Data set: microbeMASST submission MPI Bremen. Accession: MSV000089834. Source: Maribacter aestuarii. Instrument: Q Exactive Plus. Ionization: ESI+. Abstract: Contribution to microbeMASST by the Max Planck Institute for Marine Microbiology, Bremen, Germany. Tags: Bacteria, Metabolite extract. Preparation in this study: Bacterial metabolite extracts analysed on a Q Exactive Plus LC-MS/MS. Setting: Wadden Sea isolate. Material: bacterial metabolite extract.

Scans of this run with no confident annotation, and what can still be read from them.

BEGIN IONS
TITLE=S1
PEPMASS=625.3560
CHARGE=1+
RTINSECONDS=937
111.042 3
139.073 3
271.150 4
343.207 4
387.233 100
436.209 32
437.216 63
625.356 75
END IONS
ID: Best ion formula, uncertain: C28H58NaO11S+. This ion alone may not settle the call.

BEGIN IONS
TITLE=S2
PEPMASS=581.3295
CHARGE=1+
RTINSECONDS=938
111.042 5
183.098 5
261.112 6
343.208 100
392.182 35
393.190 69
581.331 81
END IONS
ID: C26H54NaO10S+; most likely C26H54O10S as [M+Na]+. No structure assigned. This ion alone may not settle the call.

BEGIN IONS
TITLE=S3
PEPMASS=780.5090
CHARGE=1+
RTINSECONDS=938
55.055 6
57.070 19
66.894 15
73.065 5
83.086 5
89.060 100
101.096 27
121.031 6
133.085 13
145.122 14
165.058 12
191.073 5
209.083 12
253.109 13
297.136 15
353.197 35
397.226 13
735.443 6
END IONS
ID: Fragments with one fitting formula: 145.122 C8H17O2+, 133.085 C6H13O3+, 101.096 C6H13O+, 89.060 C4H9O2+, 57.070 C4H9+.

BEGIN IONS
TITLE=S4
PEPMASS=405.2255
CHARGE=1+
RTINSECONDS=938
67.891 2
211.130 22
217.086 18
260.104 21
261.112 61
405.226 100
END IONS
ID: Best ion formula, uncertain: C18H38NaO6S+.

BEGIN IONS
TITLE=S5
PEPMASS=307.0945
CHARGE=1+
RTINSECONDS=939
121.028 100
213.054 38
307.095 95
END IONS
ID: Assigned ions: 213.054 C13H9O3+, 121.028 C7H5O2+. C19H15O4+; most likely C19H14O4 as [M+H]+. No structure assigned.

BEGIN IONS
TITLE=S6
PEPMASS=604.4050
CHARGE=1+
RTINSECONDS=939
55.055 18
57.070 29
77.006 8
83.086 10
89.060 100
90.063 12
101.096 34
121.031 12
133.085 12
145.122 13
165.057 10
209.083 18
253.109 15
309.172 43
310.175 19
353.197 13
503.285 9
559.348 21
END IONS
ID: Best ion formula, uncertain: C28H62NO10S+. This scan alone may not settle the call.

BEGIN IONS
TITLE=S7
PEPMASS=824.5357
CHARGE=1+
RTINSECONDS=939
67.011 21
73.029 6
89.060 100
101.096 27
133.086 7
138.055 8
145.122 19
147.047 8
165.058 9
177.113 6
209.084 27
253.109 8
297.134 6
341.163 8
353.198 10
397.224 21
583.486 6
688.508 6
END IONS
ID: Fragments with one fitting formula: 145.122 C8H17O2+, 138.055 C7H8NO2+, 133.086 C6H13O3+, 101.096 C6H13O+, 89.060 C4H9O2+.

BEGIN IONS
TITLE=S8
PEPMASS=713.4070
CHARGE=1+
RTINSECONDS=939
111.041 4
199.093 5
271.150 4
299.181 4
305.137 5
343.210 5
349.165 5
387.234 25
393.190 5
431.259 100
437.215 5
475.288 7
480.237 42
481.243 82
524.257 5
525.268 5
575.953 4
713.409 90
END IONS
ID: Best ion formula, uncertain: C32H66NaO13S+. This ion alone may not settle the call.
